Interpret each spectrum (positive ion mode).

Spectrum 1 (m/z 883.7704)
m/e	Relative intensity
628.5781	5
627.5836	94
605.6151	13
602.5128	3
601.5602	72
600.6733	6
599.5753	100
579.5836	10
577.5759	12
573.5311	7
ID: Composition C55H104NaO6+; not identified further. This scan alone may not settle the call. RT = 28.8 min

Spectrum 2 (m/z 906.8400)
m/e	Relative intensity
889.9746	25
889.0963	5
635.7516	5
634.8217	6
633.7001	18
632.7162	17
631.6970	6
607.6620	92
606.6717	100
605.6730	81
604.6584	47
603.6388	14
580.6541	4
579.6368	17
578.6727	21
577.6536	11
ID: Best ion formula, uncertain: C57H110NO6+. What was isolated is the M+2 isotope of that ion. RT = 28.9 min

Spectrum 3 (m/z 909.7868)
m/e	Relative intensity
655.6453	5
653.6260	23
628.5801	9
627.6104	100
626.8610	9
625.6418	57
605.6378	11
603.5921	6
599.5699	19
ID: Composition C57H106NaO6+; not identified further. This scan alone may not settle the call. RT = 28.9 min

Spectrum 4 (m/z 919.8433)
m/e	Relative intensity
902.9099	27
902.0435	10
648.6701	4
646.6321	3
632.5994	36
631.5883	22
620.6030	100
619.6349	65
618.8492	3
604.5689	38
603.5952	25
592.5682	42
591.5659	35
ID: Best ion formula, uncertain: C57H111N2O6+. This ion alone may not settle the call. RT = 28.9 min

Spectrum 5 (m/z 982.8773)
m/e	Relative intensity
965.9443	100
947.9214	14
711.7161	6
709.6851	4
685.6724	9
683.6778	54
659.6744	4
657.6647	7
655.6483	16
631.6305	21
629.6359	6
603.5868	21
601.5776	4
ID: Best ion formula, uncertain: C63H116NO6+. Much of the strong signal is not assigned to this ion. RT = 28.9 min

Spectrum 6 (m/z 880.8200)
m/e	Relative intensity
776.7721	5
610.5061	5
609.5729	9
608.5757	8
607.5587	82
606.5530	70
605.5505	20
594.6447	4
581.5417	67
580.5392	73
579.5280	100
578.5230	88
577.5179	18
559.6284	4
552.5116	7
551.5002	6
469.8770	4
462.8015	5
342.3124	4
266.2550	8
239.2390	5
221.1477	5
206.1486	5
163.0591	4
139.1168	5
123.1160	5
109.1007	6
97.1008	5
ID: Best ion formula, uncertain: C55H108NO6+. What was isolated is the M+2 isotope of that ion. RT = 28.9 min

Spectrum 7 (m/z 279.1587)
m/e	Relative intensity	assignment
279.1574	14	C16H23O4+ precursor
149.0233	100	C8H5O3+ (loss of C8H18O)
ID: Likely formula C16H22O4 ([M+H]+, ion C16H23O4+). Class: Benzene and substituted derivatives. RT = 29.0 min.
Candidates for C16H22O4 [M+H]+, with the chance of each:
Dibutyl phthalate, CCCCOC(=O)c1ccccc1C(=O)OCCCC (29%)
Diisobutyl phthalate, CC(C)COC(=O)c1ccccc1C(=O)OCC(C)C (8%)
Octyl hydrogen phthalate, CCCCCCCCOC(=O)c1ccccc1C(=O)O (7%)
not listed (56%)

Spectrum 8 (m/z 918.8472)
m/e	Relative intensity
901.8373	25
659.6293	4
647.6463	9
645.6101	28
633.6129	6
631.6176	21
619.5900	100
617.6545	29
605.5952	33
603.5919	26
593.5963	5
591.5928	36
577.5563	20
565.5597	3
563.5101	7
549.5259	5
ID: Best ion formula, uncertain: C58H112NO6+. RT = 29.0 min

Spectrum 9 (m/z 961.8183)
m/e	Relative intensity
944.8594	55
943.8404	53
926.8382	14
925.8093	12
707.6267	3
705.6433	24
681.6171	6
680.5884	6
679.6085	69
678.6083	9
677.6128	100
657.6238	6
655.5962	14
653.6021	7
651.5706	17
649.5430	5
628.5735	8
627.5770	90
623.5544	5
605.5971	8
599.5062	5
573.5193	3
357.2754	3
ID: Composition C61H110NaO6+; not identified further. This scan alone may not settle the call. RT = 29.1 min

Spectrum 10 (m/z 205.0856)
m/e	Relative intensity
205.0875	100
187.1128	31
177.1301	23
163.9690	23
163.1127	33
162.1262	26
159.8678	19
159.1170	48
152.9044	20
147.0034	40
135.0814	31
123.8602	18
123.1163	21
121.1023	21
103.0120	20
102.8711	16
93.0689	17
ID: Best ion formula, uncertain: C12H13O3+. This scan alone may not settle the call. RT = 29.1 min

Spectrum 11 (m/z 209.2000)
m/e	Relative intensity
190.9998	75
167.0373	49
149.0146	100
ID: Reads as siloxane background ion. This scan alone may not settle the call. RT = 29.2 min

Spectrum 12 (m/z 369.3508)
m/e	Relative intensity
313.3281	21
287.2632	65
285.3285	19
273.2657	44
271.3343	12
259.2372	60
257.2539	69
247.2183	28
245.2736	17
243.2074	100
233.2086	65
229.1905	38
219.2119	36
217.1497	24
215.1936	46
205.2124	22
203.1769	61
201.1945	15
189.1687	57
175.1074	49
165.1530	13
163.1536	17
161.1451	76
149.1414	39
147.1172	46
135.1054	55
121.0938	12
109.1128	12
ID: Best ion formula, uncertain: C27H45+. This scan alone may not settle the call. Much of the strong signal is not assigned to this ion. RT = 29.3 min

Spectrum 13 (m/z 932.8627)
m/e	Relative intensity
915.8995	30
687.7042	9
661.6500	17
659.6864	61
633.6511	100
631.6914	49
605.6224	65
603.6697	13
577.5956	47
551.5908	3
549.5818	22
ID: Best ion formula, uncertain: C59H114NO6+. RT = 29.4 min

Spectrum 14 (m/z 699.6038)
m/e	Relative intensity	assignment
699.6049	75	C47H80NaO2+ precursor
369.3518	18	C27H45+
332.2645	7
331.2610	100	C20H36NaO2+
161.1324	8	C12H17+
149.1325	4
147.1169	7	C11H15+
135.1169	4	C10H15+
109.1011	3
ID: Likely the lipid CE 20:2 (C47H80O2, [M+Na]+). RT = 29.4 min

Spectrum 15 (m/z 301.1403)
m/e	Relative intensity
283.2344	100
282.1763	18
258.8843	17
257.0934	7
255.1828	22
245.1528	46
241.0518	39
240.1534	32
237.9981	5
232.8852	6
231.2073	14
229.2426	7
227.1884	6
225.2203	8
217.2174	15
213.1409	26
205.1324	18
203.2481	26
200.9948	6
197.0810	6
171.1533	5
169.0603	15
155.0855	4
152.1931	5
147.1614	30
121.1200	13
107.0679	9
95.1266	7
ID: Best ion formula, uncertain: C16H22NaO4+. This scan alone may not settle the call. Much of the strong signal is not assigned to this ion. RT = 29.4 min

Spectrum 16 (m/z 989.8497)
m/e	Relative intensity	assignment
989.8517	100	C63H114NaO6+ precursor
735.6271	3
733.6101	1	C47H82NaO4+
713.6451	2	C47H85O4+
709.6112	3
708.5995	4
707.5956	13
687.6295	2	C45H83O4+
686.6170	3
685.6133	9
681.5803	1
679.5649	2
659.5985	1	C43H79O4+
657.5824	1	C43H77O4+
653.5491	1
651.5319	1	C41H72NaO4+
626.5212	1
625.5176	5
623.5018	3
603.5354	4	C39H71O4+
601.5197	2	C39H69O4+
597.4861	3
575.5043	2	C37H67O4+
265.2527	2	C18H33O+
135.1171	1	C10H15+
121.1013	1	C9H13+
109.1012	2	C8H13+
95.0853	2	C7H11+
ID: Likely formula C63H114O6 ([M+Na]+, ion C63H114NaO6+). RT = 29.4 min

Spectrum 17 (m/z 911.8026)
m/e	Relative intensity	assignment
911.8052	100	C57H108NaO6+ precursor
656.5679	2
655.5646	5	C41H76NaO4+
634.5864	2
633.5821	6
630.5527	2
629.5488	6
628.5369	4
627.5327	14	C39H72NaO4+
608.5705	2
607.5663	8	C39H75O4+
606.5546	4
605.5512	13	C39H73O4+
601.5170	2
600.5046	1
599.5015	4	C37H68NaO4+
579.5349	2
578.5235	1
577.5195	4	C37H69O4+
573.4856	1
551.5060	1
267.2683	1	C18H35O+
265.2527	1	C18H33O+
239.2373	1	C16H31O+
123.1171	1	C9H15+
109.1012	1	C8H13+
97.1011	1	C7H13+
95.0854	1	C7H11+
ID: Likely formula C57H108O6 ([M+Na]+, ion C57H108NaO6+). Class: Glycerolipids. RT = 29.5 min

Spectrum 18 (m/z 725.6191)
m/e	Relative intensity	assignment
725.6208	87	C49H82NaO2+ precursor
369.3521	11	C27H45+
358.2798	11
357.2768	100	C22H38NaO2+
161.1326	5	C12H17+
147.1169	5	C11H15+
ID: Tentatively the lipid CE 22:3 (C49H82O2, [M+Na]+). RT = 29.5 min

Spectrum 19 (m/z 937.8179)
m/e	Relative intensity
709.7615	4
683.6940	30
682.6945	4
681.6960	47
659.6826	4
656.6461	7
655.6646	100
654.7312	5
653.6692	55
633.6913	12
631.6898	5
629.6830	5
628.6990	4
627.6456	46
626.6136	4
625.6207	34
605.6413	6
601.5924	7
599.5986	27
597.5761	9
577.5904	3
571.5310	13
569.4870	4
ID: Composition C59H110NaO6+; not identified further. This scan alone may not settle the call. RT = 29.6 min

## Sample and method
Organism: Homo sapiens
MS platform: LTQ Orbitrap Velos
Time: 24 h
Method: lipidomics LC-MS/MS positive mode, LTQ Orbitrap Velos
Extract: chloroform/methanol lipid phase (MPLEx)
Treatment: Ebola virus infection
Material: hepatocarcinoma cell line cells
Study: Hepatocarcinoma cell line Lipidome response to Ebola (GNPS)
